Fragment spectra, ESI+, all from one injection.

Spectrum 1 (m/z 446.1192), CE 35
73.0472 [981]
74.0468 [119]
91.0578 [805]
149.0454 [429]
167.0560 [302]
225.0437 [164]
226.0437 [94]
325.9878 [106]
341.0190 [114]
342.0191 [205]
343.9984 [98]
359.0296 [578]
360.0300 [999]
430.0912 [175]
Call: Reads as siloxane background ion. Eluted at 2.4 min.

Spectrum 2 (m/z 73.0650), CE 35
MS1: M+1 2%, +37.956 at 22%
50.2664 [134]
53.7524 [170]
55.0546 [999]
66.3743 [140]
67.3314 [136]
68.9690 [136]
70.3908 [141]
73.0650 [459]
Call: The ion is C4H9O+. Eluted at 2.4 min.
Peaks:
  73.0650 = C4H9O+ precursor
  55.0546 = C4H7+ (H2O lost)
Possible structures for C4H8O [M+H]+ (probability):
  2-methylpropanal, CC(C)C=O 0.14
  Butanone, CCC(C)=O 0.08
  Butanal, CCCC=O 0.04
  none of these 0.74

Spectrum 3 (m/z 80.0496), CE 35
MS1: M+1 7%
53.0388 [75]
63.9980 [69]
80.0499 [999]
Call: Tentative composition C5H6N+. Eluted at 2.5 min.
Peaks:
  80.0499 = C5H6N+ precursor
  53.0388 = C4H5+ (HCN lost)

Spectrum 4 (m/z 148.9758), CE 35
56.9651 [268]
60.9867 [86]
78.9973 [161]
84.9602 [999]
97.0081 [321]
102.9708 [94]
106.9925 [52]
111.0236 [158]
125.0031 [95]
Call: Reads as inorganic or metal-containing ion. A better scan would help confirm this. The spectrum may be mixed. Eluted at 2.5 min.

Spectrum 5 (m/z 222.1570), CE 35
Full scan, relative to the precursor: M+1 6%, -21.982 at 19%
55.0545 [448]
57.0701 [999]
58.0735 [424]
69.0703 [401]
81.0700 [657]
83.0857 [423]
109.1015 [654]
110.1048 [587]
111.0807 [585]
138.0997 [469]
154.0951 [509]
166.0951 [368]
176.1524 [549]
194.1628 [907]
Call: The ion is C14H21O2+. The selected precursor is its M+1 isotope peak. Eluted at 2.5 min.

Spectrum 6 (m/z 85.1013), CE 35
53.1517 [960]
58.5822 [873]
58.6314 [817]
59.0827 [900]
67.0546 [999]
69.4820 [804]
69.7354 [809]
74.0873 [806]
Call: The ion is C6H13+. Much of the strong signal is not assigned to this ion. The spectrum may be mixed. Eluted at 2.5 min.

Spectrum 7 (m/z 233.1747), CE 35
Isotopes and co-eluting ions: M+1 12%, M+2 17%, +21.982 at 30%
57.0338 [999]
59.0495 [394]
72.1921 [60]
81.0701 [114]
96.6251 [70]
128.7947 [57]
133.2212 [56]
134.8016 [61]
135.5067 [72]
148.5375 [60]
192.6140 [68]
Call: The ion is C12H25O4+. Eluted at 2.5 min.
Peaks:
  81.0701 = C6H9+ (C6H16O4 lost)
  59.0495 = C3H7O+ (C9H18O3 lost)
  57.0338 = C3H5O+ (C9H20O3 lost)
Possible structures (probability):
  C=CCOCC(C)OCC(C)OCC(C)O as [M+H]+ 0.05
  Tetrapropylene glycol, CC(O)COC(C)COC(C)COC(C)CO as [M+H-H2O]+ 0.05
  none of these 0.90

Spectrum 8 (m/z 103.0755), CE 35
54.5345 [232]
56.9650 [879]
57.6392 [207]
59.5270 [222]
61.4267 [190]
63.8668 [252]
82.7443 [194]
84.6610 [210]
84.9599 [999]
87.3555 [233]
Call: Tentative composition C5H11O2+. A better scan would help confirm this. Much of the strong signal is not assigned to this ion. The spectrum may be mixed. Eluted at 2.5 min.

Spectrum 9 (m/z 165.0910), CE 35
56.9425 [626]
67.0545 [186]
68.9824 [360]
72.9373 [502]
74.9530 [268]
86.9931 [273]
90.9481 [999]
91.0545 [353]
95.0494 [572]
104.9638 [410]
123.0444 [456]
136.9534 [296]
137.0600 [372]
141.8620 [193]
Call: The ion is C10H13O2+. Much of the strong signal is not assigned to this ion. The spectrum may be mixed. Eluted at 2.5 min.

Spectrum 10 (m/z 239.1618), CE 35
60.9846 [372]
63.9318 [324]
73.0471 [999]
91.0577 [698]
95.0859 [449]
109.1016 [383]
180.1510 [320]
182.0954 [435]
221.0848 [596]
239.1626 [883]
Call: Reads as siloxane background ion. The spectrum may be mixed. Eluted at 2.5 min.

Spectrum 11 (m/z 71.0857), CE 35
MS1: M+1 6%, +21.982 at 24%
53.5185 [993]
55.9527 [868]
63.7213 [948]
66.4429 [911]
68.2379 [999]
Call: The ion is C5H11+. Possibly formed in the source. Much of the strong signal is not assigned to this ion. Eluted at 2.5 min.

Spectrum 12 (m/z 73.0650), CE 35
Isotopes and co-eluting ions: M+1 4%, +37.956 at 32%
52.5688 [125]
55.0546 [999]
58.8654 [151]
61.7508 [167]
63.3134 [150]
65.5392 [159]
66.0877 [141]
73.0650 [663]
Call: The ion is C4H9O+. A better scan would help confirm this. Eluted at 2.5 min.
Peaks:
  73.0650 = C4H9O+ precursor
  55.0546 = C4H7+ (H2O lost)
Possible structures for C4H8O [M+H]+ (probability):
  2-methylpropanal, CC(C)C=O 0.33
  Butanone, CCC(C)=O 0.13
  Butanal, CCCC=O 0.09
  none of these 0.45

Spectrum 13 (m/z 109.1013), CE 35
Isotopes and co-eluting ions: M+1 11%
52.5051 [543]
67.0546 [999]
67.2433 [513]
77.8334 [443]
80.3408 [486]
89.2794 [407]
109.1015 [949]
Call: The ion is C8H13+. A better scan would help confirm this. Much of the strong signal is not assigned to this ion. Eluted at 2.5 min.

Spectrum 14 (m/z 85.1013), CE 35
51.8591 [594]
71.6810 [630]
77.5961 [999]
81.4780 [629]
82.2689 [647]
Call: Tentative composition C6H13+. A better scan would help confirm this. Much of the strong signal is not assigned to this ion. The spectrum may be mixed. Eluted at 2.6 min.

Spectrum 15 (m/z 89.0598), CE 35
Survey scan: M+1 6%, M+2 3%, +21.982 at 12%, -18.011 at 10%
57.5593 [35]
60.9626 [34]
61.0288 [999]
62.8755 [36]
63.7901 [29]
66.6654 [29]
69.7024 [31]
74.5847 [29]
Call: Tentatively Ethyl acetate, CCOC(C)=O (C4H8O2, [M+H]+). A better scan would help confirm this. Eluted at 2.6 min.
Peaks:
  61.0288 = C2H5O2+ (C2H4 lost)
Possible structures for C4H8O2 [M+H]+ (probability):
  Ethyl acetate, CCOC(C)=O 0.54
  Isopropyl formate, CC(C)OC=O 0.07
  none of these 0.39

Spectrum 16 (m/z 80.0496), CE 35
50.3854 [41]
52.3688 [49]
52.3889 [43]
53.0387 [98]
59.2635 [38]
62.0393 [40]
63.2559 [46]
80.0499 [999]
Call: The ion is C5H6N+. A better scan would help confirm this. Eluted at 2.6 min.

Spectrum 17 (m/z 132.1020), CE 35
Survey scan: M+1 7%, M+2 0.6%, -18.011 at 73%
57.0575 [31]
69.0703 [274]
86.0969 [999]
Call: Likely Isoleucine, CCC(C)C(N)C(=O)O or a close isomer (C6H13NO2, [M+H]+). Likely class: Carboxylic acids and derivatives. Eluted at 2.6 min.
Peaks:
  86.0969 = C5H12N+ (CH2O2 lost)
  69.0703 = C5H9+ (CH5NO2 lost)
Possible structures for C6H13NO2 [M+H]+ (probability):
  Isoleucine, CCC(C)C(N)C(=O)O 0.83
  none of these 0.17

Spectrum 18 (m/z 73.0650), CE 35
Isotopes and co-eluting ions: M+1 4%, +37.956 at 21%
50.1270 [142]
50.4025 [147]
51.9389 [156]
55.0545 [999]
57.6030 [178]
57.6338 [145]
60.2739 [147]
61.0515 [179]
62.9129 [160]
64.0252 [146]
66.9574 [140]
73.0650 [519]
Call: C4H9O+; most likely C4H8O as [M+H]+. No structure assigned. Eluted at 2.6 min.

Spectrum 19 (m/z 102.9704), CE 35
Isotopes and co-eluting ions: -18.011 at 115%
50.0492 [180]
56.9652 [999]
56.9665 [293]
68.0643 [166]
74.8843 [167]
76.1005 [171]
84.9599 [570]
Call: Reads as inorganic or metal-containing ion. Eluted at 2.6 min.

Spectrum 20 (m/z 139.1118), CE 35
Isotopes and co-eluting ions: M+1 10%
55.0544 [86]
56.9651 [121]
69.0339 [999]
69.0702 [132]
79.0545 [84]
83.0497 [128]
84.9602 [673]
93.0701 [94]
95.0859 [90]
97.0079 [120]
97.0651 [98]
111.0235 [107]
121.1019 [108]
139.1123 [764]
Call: C9H15O+; most likely C9H14O as [M+H]+. No structure assigned. Likely class: Organooxygen compounds. Eluted at 2.7 min.
Peaks:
  139.1123 = C9H15O+ precursor
  121.1019 = C9H13+ (H2O lost)
  97.0651 = C6H9O+ (C3H6 lost)
  95.0859 = C7H11+ (C2H4O lost)
  93.0701 = C7H9+ (C2H6O lost)
  83.0497 = C5H7O+ (C4H8 lost)
  79.0545 = C6H7+ (C3H8O lost)
  69.0702 = C5H9+ (C4H6O lost)
  69.0339 = C4H5O+ (C5H10 lost)
  55.0544 = C4H7+ (C5H8O lost)
Possible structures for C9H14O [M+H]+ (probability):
  Isophorone, CC1=CC(=O)CC(C)(C)C1 0.49
  3,4,5-trimethylcyclohex-2-en-1-one, CC1=CC(=O)CC(C)C1C 0.09
  3,5-dimethylcyclohept-2-en-1-one, CC1=CC(=O)CCC(C)C1 0.05
  5-ethyl-3-methylcyclohex-2-en-1-one, CCC1CC(=O)C=C(C)C1 0.05
  none of these 0.32

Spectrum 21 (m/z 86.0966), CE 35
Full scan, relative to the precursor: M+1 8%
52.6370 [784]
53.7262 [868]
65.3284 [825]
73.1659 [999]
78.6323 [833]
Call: The ion is C5H12N+. Possibly formed in the source. Much of the strong signal is not assigned to this ion. Eluted at 2.7 min.

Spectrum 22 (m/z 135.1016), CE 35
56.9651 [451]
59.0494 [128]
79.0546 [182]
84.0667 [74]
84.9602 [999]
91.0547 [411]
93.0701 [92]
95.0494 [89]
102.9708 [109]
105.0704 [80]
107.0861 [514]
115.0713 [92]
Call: Tentative composition C6H15O3+. Much of the strong signal is not assigned to this ion. The spectrum may be mixed. Eluted at 2.7 min.

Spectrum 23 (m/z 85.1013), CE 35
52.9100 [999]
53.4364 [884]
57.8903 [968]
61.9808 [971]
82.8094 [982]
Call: Tentative composition C6H13+. Much of the strong signal is not assigned to this ion. The spectrum may be mixed. Eluted at 2.7 min.

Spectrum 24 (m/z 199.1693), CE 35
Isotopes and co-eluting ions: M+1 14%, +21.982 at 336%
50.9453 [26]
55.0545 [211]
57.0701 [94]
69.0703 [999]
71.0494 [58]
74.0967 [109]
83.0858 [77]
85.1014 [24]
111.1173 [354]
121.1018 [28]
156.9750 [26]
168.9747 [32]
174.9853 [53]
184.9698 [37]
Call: C12H23O2+; most likely C12H22O2 as [M+H]+. No structure assigned. Eluted at 2.7 min.
Peaks:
  111.1173 = C8H15+ (C4H8O2 lost)
  83.0858 = C6H11+ (C6H12O2 lost)
  71.0494 = C4H7O+ (C8H16O lost)
  69.0703 = C5H9+ (C7H14O2 lost)
  57.0701 = C4H9+ (C8H14O2 lost)
  55.0545 = C4H7+ (C8H16O2 lost)

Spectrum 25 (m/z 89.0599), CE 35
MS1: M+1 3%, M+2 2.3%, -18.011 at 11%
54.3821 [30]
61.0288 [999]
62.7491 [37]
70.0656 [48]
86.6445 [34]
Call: [M+H]+ of C4H8O2; a weak lead is Ethyl acetate, CCOC(C)=O or something close to it. Eluted at 2.7 min.
Peaks:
  61.0288 = C2H5O2+ (C2H4 lost)
Possible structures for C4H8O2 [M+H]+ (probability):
  Ethyl acetate, CCOC(C)=O 0.48
  none of these 0.52

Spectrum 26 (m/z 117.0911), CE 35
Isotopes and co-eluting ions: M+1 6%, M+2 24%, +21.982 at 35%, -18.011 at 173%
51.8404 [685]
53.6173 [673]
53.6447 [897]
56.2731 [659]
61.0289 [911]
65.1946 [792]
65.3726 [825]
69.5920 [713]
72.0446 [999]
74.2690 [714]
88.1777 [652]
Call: The ion is C6H13O2+. A better scan would help confirm this. Much of the strong signal is not assigned to this ion. Eluted at 2.7 min.

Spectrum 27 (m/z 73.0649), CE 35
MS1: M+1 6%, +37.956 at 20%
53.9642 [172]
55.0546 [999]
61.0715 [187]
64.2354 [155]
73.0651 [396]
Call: C4H9O+; most likely C4H8O as [M+H]+. No structure assigned. Eluted at 2.7 min.
Peaks:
  73.0651 = C4H9O+ precursor
  55.0546 = C4H7+ (H2O lost)
Possible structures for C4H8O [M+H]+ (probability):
  2-methylpropanal, CC(C)C=O 0.36
  Butanone, CCC(C)=O 0.12
  Butanal, CCCC=O 0.08
  none of these 0.44

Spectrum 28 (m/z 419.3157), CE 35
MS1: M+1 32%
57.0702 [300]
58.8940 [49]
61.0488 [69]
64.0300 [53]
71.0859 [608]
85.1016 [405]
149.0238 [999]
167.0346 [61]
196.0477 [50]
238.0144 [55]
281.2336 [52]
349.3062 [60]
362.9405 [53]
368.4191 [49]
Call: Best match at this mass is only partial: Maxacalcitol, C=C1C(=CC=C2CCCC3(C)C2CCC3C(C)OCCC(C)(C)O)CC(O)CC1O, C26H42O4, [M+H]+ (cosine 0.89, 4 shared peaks). Ranked ion formulas (unconfirmed): C26H43O4+, score 0.83. Top candidate: [M+H]+ of C26H42O4. Assuming C26H43O4+: fragments: 167.0346 C8H7O4+, 149.0238 C8H5O3+, 85.1016 C6H13+, 71.0859 C5H11+, 57.0702 C4H9+. Eluted at 2.7 min.

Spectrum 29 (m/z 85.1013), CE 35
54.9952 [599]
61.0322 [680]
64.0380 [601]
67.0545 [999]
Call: The ion is C6H13+. Much of the strong signal is not assigned to this ion. The spectrum may be mixed. Eluted at 2.7 min.

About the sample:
Organism or sample type: Vibrio cholerae
Acquired on: Thermo Fusion Orbitrap
Study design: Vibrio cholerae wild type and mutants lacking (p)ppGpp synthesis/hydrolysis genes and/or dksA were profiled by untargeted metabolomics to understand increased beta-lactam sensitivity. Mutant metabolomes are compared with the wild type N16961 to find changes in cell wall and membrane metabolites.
Strain: N16961 background
Method: rp pos
Material: bacterial cells
Sample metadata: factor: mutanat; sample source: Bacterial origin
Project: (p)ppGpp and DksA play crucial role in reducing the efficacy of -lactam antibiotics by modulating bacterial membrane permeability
